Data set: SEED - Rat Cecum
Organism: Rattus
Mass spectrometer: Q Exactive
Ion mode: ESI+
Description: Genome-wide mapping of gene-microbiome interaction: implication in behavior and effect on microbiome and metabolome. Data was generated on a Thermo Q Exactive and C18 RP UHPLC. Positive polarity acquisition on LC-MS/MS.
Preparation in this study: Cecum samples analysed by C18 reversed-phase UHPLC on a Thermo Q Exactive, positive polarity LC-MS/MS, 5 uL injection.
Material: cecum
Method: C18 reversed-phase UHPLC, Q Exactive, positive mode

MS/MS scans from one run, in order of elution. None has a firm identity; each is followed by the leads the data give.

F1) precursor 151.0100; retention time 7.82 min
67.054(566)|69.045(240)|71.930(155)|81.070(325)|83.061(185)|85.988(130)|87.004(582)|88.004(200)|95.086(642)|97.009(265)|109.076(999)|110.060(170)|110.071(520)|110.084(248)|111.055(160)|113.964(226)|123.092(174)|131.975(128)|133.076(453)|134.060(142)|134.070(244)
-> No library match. No formula scored well.

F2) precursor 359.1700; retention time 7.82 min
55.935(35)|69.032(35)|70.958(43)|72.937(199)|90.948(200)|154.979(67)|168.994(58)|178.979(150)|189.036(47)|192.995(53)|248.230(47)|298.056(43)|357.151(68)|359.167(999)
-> Probably not a sample metabolite as such: iron adduct ion, FeC17H35O2S+.

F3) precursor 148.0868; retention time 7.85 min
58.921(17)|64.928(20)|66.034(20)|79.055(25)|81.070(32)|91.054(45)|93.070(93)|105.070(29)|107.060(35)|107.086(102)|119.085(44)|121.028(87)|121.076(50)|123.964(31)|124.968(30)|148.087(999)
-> Composition C8H10N3+; not identified further.

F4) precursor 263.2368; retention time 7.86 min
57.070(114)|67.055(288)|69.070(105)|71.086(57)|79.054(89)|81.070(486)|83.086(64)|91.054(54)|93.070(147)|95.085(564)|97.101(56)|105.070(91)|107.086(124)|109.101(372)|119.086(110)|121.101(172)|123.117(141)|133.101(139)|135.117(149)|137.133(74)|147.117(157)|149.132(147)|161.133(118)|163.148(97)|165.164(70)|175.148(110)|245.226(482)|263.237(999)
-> Composition C18H31O+; not identified further.
Annotated peaks: m/z 57.070 C4H9+; m/z 67.055 C5H7+ (loss of C13H24O); m/z 69.070 C5H9+ (loss of C13H22O); m/z 71.086 C5H11+ (loss of C13H20O); m/z 79.054 C6H7+ (loss of C12H24O); m/z 81.070 C6H9+ (loss of C12H22O); m/z 83.086 C6H11+ (loss of C12H20O); m/z 91.054 C7H7+ (loss of C11H24O); m/z 93.070 C7H9+ (loss of C11H22O); m/z 95.085 C7H11+ (loss of C11H20O); m/z 97.101 C7H13+ (loss of C11H18O); m/z 105.070 C8H9+ (loss of C10H22O); m/z 107.086 C8H11+ (loss of C10H20O); m/z 109.101 C8H13+ (loss of C10H18O); m/z 119.086 C9H11+ (loss of C9H20O); m/z 121.101 C9H13+ (loss of C9H18O); m/z 123.117 C9H15+ (loss of C9H16O); m/z 133.101 C10H13+ (loss of C8H18O); m/z 135.117 C10H15+ (loss of C8H16O); m/z 137.133 C10H17+ (loss of C8H14O); m/z 147.117 C11H15+ (loss of C7H16O); m/z 149.132 C11H17+ (loss of C7H14O); m/z 161.133 C12H17+ (loss of C6H14O); m/z 163.148 C12H19+ (loss of C6H12O); m/z 165.164 C12H21+ (loss of C6H10O); m/z 175.148 C13H19+ (loss of C5H12O); m/z 245.226 C18H29+ (loss of H2O); m/z 263.237 C18H31O+ precursor

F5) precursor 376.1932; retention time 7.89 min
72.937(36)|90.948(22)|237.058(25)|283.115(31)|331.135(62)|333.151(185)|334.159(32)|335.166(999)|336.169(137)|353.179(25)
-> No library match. Formula candidates: C21H30NO3S+ 0.64. If right, neutral C21H29NO3S, [M+H]+. Assuming C21H30NO3S+: assigned ions: 335.166 C19H27O3S+, 333.151 C19H25O3S+, 331.135 C19H23O3S+.

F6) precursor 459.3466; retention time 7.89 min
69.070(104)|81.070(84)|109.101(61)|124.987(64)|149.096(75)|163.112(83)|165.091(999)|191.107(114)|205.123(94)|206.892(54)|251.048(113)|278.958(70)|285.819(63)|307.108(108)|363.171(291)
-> Likely formula C29H46O4 ([M+H]+, ion C29H47O4+).
Ranked candidates for C29H46O4 [M+H]+: 10% Cc1c(C)c2c(c(C)c1OCCCCC(=O)O)CCC(C)(C=CCC(C)CCCC(C)C)O2; 90% none of these
Annotated peaks: m/z 69.070 C5H9+; m/z 81.070 C6H9+; m/z 109.101 C8H13+; m/z 149.096 C10H13O+; m/z 163.112 C11H15O+; m/z 165.091 C10H13O2+; m/z 191.107 C12H15O2+; m/z 205.123 C13H17O2+

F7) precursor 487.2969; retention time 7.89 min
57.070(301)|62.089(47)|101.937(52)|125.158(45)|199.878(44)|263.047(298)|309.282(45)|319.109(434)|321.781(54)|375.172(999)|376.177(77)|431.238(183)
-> Tentatively CC(C)(C)c1cc2c(c(C(C)(C)C)c1)OP(=O)(O)Oc1c(cc(C(C)(C)C)cc1C(C)(C)C)C2 (C29H43O4P, [M+H]+). Likely class: Organic phosphoric acids and derivatives.
Ranked candidates for C29H43O4P [M+H]+: 52% CC(C)(C)c1cc2c(c(C(C)(C)C)c1)OP(=O)(O)Oc1c(cc(C(C)(C)C)cc1C(C)(C)C)C2; 4% CC(C)(C)c1ccc2c(C(C)(C)C)c1Cc1c(C(C)(C)C)ccc(c1C(C)(C)C)OP(=O)(O)O2; 4% COP1(=O)Oc2c(cc(C(C)(C)C)cc2C(C)(C)C)-c2cc(C(C)(C)C)cc(C(C)(C)C)c2O1; 4% CC(C)(C)c1cc2c(c(C(C)(C)C)c1)Cc1c(cc(C(C)(C)C)cc1C(C)(C)C)OP(=O)(O)O2; 36% none of these
Annotated peaks: m/z 57.070 C4H9+; m/z 263.047 C13H12O4P+; m/z 319.109 C17H20O4P+ (loss of C12H24); m/z 375.172 C21H28O4P+ (loss of C8H16)

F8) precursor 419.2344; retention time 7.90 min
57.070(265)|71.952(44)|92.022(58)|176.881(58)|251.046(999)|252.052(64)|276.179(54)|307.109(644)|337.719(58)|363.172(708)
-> [M+H]+ of C24H35O4P; a weak lead is CC(C)(C)c1ccc(OP(=O)(O)Oc2ccccc2C(C)(C)C)c(C(C)(C)C)c1 or something close to it.
Ranked candidates for C24H35O4P [M+H]+: 22% CC(C)(C)c1ccc(OP(=O)(O)Oc2ccccc2C(C)(C)C)c(C(C)(C)C)c1; 5% CC(C)(C)c1ccc(OP(=O)(O)Oc2ccc(C(C)(C)C)cc2C(C)(C)C)cc1 (in silico); 73% none of these
Annotated peaks: m/z 57.070 C4H9+; m/z 251.046 C12H12O4P+ (loss of C12H24); m/z 307.109 C16H20O4P+ (loss of C8H16); m/z 363.172 C20H28O4P+ (loss of C4H8)

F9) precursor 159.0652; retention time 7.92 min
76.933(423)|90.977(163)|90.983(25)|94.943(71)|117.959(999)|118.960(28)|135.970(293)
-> Likely inorganic or metal-containing ion.

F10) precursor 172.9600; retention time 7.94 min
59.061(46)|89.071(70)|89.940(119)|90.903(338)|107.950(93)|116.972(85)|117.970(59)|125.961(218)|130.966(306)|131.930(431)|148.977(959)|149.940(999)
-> Likely inorganic or metal-containing ion.

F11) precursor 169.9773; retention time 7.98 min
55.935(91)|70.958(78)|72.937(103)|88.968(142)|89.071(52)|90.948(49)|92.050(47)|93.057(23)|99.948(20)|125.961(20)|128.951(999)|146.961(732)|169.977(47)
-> Likely inorganic or metal-containing ion.

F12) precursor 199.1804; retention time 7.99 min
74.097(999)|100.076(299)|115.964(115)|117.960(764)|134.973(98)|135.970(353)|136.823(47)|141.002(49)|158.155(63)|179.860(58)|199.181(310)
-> Likely formula C11H22N2O ([M+H]+, ion C11H23N2O+).
Ranked candidates for C11H22N2O [M+H]+: 49% 3-cyclohexyl-1,1-diethylurea, CCN(CC)C(=O)NC1CCCCC1; 51% none of these
Annotated peaks: m/z 74.097 C4H12N+ (loss of C7H11NO); m/z 100.076 C5H10NO+ (loss of C6H13N); m/z 158.155 C9H20NO+ (loss of C2H3N); m/z 199.181 C11H23N2O+ precursor

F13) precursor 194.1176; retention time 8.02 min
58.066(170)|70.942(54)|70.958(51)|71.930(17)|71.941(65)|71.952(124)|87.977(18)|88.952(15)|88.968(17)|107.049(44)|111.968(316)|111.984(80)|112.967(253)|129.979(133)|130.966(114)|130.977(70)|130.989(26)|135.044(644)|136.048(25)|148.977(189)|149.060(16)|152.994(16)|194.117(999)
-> Likely formula C11H16NO2 ([M]+, ion C11H16NO2+).

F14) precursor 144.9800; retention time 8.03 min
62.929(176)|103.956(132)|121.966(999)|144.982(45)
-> Likely inorganic or metal-containing ion. A better scan would help confirm this.

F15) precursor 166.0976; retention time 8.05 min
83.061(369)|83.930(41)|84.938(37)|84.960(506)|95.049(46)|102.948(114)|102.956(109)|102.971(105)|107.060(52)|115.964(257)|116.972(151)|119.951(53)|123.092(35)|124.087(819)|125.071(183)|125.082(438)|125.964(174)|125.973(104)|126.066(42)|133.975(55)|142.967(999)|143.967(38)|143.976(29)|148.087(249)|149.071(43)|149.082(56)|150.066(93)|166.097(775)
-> Likely formula C8H11N3O ([M+H]+, ion C8H12N3O+).

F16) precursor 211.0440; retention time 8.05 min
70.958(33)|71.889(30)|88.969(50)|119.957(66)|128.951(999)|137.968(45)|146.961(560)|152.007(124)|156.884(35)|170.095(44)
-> Likely inorganic or metal-containing ion.

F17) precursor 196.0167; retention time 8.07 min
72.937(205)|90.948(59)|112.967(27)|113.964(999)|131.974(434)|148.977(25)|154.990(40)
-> Likely inorganic or metal-containing ion.

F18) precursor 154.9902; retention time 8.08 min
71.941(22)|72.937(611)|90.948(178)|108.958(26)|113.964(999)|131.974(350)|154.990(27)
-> Likely inorganic or metal-containing ion.

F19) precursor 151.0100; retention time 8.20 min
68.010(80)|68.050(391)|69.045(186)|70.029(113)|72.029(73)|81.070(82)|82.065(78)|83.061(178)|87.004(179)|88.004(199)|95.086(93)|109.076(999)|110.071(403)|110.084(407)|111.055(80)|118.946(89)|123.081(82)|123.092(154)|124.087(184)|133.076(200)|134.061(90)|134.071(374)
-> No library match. No formula scored well. Low-mass fragments fit 70.029 C3H4NO+.
